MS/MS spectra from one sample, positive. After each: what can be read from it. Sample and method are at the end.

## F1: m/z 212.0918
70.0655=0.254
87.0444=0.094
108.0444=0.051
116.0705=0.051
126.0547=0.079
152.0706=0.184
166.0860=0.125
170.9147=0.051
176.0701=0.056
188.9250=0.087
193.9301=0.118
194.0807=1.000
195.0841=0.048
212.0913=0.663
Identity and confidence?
C10H14NO4+; most likely C10H13NO4 as [M+H]+. No structure assigned. Eluted at 0.4 min.
Assigned peaks: 70.0655 C4H8N+ | 87.0444 C4H7O2+ | 108.0444 C6H6NO+ | 116.0705 C5H10NO2+ (loss of C5H4O2) | 126.0547 C6H8NO2+ (loss of C4H6O2) | 152.0706 C8H10NO2+ (loss of C2H4O2) | 166.0860 C9H12NO2+ (loss of CH2O2) | 176.0701 C10H10NO2+ (loss of 2 H2O) | 194.0807 C10H12NO3+ (loss of H2O) | 212.0913 C10H14NO4+ precursor
Candidates for C10H13NO4 [M+H]+, with the chance of each: 4-[2-formyl-5-(hydroxymethyl)pyrrol-1-yl]butanoic acid, O=Cc1ccc(CO)n1CCCC(=O)O (31%) | not listed (69%)

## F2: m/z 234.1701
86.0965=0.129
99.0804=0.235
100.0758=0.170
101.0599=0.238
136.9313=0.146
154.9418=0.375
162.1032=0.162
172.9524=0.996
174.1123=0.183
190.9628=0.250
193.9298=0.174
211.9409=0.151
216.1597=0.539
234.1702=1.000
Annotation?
C11H24NO4+; most likely C11H23NO4 as [M+H]+. No structure assigned. Eluted at 0.4 min.

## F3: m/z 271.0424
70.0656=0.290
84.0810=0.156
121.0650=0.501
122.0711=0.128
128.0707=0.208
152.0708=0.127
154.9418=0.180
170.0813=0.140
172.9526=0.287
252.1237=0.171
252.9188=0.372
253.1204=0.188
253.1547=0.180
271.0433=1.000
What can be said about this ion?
Low-mass fragments fit 70.0656 C4H8N+. Eluted at 0.4 min.

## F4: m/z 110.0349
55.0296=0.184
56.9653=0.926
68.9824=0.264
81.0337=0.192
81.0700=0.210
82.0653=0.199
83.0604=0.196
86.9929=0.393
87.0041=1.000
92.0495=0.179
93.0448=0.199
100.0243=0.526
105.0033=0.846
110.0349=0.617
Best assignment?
Composition C4H4N3O+; not identified further. May be an in-source fragment. Some main peaks are unassigned, so the spectrum may be mixed. Eluted at 0.4 min.

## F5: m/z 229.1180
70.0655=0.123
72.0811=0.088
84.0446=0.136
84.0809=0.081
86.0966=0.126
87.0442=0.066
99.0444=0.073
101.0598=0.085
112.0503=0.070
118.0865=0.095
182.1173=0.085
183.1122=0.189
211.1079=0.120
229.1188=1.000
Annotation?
[M+H]+ of C10H16N2O4; a weak lead is Pyroglutamylvaline, CC(C)C(NC(=O)C1CCC(=O)N1)C(=O)O or something close to it. Class: Carboxylic acids and derivatives. Eluted at 0.4 min.
Assigned peaks: 70.0655 C4H8N+ | 72.0811 C4H10N+ | 84.0446 C4H6NO+ | 84.0809 C5H10N+ | 86.0966 C5H12N+ | 87.0442 C4H7O2+ | 99.0444 C5H7O2+ | 101.0598 C5H9O2+ | 118.0865 C5H12NO2+ | 183.1122 C9H15N2O2+ (loss of CH2O2) | 211.1079 C10H15N2O3+ (loss of H2O) | 229.1188 C10H17N2O4+ precursor

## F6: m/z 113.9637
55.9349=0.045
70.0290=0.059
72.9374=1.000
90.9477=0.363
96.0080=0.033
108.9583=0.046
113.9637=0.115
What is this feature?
Likely inorganic or metal-containing ion. Eluted at 0.4 min.

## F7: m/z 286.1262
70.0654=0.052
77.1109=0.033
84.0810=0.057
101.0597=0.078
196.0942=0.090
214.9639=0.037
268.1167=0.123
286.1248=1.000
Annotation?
Ion formula probably C11H21NNaO6+. Eluted at 0.4 min.
Assigned peaks: 70.0654 C4H8N+ | 84.0810 C5H10N+ | 101.0597 C5H9O2+ | 196.0942 C8H15NNaO3+ (loss of C3H6O3) | 268.1167 C11H19NNaO5+ (loss of H2O) | 286.1248 C11H21NNaO6+ precursor

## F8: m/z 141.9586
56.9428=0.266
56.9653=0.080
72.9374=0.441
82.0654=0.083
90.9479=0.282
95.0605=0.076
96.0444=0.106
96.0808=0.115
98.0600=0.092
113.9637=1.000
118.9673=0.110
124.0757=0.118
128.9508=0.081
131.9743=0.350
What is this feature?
Likely iron adduct ion: FeC3H4NO2+. Eluted at 0.4 min.

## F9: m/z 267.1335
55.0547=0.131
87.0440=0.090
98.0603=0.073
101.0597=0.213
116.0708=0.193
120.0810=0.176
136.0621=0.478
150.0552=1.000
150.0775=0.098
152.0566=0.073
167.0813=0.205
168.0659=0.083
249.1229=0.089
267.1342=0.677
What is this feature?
Low-mass fragments fit 168.0659 C8H10NO3+, 167.0813 C8H11N2O2+, 150.0775 C6H8N5+, 136.0621 C5H6N5+, 120.0810 C8H10N+, 116.0708 C5H10NO2+, 101.0597 C5H9O2+, 98.0603 C5H8NO+, 87.0440 C4H7O2+, 55.0547 C4H7+. Eluted at 0.4 min.

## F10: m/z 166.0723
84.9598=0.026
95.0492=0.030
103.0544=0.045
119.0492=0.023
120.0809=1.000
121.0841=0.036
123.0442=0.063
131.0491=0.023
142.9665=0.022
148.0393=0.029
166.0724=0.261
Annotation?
Ion formula probably C6H8N5O+. The call may need more than this one scan. Some main peaks are unassigned, so the spectrum may be mixed. Eluted at 0.5 min.

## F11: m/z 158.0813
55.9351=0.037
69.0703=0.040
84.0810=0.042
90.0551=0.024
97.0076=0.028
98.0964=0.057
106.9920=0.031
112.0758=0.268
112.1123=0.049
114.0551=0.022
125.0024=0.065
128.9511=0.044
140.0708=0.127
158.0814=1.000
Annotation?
C7H12NO3+; most likely C7H11NO3 as [M+H]+. No structure assigned. Eluted at 0.5 min.
Assigned peaks: 69.0703 C5H9+ (loss of C2H3NO3) | 84.0810 C5H10N+ (loss of C2H2O3) | 90.0551 C3H8NO2+ (loss of C4H4O) | 112.0758 C6H10NO+ (loss of CH2O2) | 114.0551 C5H8NO2+ (loss of C2H4O) | 140.0708 C7H10NO2+ (loss of H2O) | 158.0814 C7H12NO3+ precursor

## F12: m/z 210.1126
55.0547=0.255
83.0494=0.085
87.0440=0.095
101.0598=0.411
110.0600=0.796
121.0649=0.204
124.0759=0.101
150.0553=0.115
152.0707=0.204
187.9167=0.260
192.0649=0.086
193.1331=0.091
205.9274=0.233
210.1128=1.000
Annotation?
C11H16NO3+; most likely C11H15NO3 as [M+H]+. No structure assigned. Eluted at 0.5 min.
Assigned peaks: 55.0547 C4H7+ | 83.0494 C5H7O+ | 87.0440 C4H7O2+ | 101.0598 C5H9O2+ | 110.0600 C6H8NO+ | 121.0649 C8H9O+ (loss of C3H7NO2) | 124.0759 C7H10NO+ (loss of C4H6O2) | 150.0553 C8H8NO2+ (loss of C3H8O) | 152.0707 C8H10NO2+ (loss of C3H6O) | 210.1128 C11H16NO3+ precursor

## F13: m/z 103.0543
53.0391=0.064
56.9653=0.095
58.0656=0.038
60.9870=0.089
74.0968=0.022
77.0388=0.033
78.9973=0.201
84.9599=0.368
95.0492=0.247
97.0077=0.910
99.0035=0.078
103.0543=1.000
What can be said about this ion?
Composition C8H7+; not identified further. Another ion of the same compound would help confirm this. Some main peaks are unassigned, so the spectrum may be mixed. Eluted at 0.5 min.

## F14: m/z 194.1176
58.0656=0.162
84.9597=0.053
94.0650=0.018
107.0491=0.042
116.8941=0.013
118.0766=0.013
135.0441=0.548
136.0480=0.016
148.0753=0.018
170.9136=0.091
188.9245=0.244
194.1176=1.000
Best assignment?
[M]+ of C11H16NO2; best candidate, uncertain: (4-carboxyphenyl)methyl-trimethylazanium, C[N+](C)(C)Cc1ccc(C(=O)O)cc1. Class: Benzene and substituted derivatives. Eluted at 0.6 min.
Assigned peaks: 58.0656 C3H8N+ | 107.0491 C7H7O+ (loss of C4H9NO) | 135.0441 C8H7O2+ (loss of C3H9N) | 194.1176 C11H16NO2+ precursor
Candidates for C11H16NO2 [M]+, with the chance of each: (4-carboxyphenyl)methyl-trimethylazanium, C[N+](C)(C)Cc1ccc(C(=O)O)cc1 (67%) | (3-carboxyphenyl)methyl-trimethylazanium, C[N+](C)(C)Cc1cccc(C(=O)O)c1 (3%) | not listed (30%)

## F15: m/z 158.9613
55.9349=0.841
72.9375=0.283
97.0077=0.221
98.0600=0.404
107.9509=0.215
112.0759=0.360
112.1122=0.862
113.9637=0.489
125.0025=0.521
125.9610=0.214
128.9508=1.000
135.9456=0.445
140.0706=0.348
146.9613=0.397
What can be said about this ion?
Likely iron adduct ion: FeC3H5NO3+. Eluted at 0.6 min.

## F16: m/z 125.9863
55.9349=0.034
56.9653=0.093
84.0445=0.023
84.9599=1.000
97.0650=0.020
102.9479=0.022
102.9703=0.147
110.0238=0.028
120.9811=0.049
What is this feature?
Likely calcium adduct ion: CaC3H4NO2+. Eluted at 0.6 min.

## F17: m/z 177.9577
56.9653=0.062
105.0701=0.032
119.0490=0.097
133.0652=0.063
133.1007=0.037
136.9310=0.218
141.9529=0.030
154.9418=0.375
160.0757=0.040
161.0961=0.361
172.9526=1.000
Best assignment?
Likely inorganic or metal-containing ion. Eluted at 0.6 min.

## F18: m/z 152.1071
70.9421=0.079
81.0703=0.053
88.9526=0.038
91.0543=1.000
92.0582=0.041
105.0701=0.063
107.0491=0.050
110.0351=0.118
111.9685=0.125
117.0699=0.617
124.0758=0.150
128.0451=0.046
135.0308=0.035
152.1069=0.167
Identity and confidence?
[M+H]+ of C9H13NO, probably Phenylalaninol, NC(CO)Cc1ccccc1. Class: Benzene and substituted derivatives. Eluted at 0.6 min.
Assigned peaks: 81.0703 C6H9+ (loss of C3H5NO) | 91.0543 C7H7+ benzyl/tropylium | 105.0701 C8H9+ (loss of CH5NO) | 107.0491 C7H7O+ (loss of C2H7N) | 117.0699 C9H9+ (loss of H2O + NH3) | 124.0758 C7H10NO+ (loss of C2H4) | 152.1069 C9H14NO+ precursor
Candidates for C9H13NO [M+H]+, with the chance of each: Phenylalaninol, NC(CO)Cc1ccccc1 (76%) | not listed (24%)

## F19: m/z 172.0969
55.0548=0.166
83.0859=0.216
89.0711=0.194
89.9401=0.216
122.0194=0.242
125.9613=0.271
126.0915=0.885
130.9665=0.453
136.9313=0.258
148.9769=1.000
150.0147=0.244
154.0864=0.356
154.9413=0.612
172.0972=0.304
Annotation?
C8H14NO3+; most likely C8H13NO3 as [M+H]+. No structure assigned. Some main peaks are unassigned, so the spectrum may be mixed. Eluted at 0.6 min.

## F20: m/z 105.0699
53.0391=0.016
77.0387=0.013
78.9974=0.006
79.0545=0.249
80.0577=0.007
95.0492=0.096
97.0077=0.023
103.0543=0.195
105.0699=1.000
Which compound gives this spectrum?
Composition C8H9+; not identified further. Eluted at 0.6 min.

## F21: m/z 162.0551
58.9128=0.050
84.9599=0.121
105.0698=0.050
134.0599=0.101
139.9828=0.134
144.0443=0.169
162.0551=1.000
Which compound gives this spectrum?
Ion formula probably C9H8NO2+. Eluted at 0.6 min.

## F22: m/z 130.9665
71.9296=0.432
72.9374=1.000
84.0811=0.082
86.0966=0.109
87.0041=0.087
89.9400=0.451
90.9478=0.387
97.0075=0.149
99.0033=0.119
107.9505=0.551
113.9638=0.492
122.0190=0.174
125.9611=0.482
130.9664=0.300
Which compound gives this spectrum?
Likely iron adduct ion: FeC2H5NO2+. Eluted at 0.6 min.

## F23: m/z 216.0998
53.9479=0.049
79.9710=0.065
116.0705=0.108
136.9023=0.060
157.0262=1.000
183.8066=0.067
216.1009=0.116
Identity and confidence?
C11H15NNaO2+; most likely C11H15NO2 as [M+Na]+. No structure assigned. Eluted at 0.6 min.
Assigned peaks: 116.0705 C5H10NO2+ | 157.0262 C8H6NaO2+ (loss of C3H9N) | 216.1009 C11H15NNaO2+ precursor

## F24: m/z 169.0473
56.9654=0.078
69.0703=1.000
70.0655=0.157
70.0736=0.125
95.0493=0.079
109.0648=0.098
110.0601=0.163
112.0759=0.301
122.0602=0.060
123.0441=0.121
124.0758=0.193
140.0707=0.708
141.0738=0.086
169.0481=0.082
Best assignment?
Low-mass fragments fit 69.0703 C5H9+. Eluted at 0.7 min.

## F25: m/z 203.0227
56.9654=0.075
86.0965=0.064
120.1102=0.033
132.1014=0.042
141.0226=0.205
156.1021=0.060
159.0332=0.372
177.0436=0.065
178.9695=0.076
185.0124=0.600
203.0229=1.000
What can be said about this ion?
Likely calcium adduct ion: CaC6H11O5+. Eluted at 0.7 min.

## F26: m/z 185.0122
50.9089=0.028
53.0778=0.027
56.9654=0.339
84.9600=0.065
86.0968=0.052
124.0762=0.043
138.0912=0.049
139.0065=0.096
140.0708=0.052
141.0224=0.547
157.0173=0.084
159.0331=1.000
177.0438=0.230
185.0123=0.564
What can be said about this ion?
Likely calcium adduct ion: CaC6H9O4+. Eluted at 0.7 min.

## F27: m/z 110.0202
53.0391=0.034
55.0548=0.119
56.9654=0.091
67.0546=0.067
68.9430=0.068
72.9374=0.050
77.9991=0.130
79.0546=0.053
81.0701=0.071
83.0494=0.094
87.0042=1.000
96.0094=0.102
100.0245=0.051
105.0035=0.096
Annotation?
Likely magnesium adduct ion: MgC2H4N3O+. A better scan would help confirm this. Eluted at 0.7 min.

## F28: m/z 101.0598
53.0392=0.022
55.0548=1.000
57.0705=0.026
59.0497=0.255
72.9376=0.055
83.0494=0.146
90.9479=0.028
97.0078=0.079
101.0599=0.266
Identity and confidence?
[M+H]+ of C5H8O2; best candidate, uncertain: 5-valerolactone, O=C1CCCCO1. Class: Lactones. Eluted at 0.7 min.
Assigned peaks: 55.0548 C4H7+ (loss of CH2O2) | 59.0497 C3H7O+ (loss of C2H2O) | 83.0494 C5H7O+ (loss of H2O) | 101.0599 C5H9O2+ precursor
Candidates for C5H8O2 [M+H]+, with the chance of each: 5-valerolactone, O=C1CCCCO1 (64%) | Gamma-Valerolactone, CC1CCC(=O)O1 (5%) | not listed (31%)

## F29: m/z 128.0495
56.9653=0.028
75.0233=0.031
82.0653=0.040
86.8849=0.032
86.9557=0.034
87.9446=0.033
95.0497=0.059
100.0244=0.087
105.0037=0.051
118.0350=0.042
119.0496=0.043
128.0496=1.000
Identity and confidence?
Ion formula probably C9H6N+. Another ion of the same compound would help confirm this. Eluted at 1.1 min.

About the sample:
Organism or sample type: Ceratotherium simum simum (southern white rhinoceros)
Mass spectrometer: Q Exactive
Preparation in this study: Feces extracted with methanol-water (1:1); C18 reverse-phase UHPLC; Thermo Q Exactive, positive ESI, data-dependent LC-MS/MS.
Material: feces
Sex: female
Extract: methanol-water (1:1)
Method: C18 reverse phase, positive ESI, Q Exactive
Latitude and longitude as deposited: 32.88 N, 117.23 W
Setting: zoo
Health: healthy
Title: SD Zoo - Rhino fecal samples 2019
Repository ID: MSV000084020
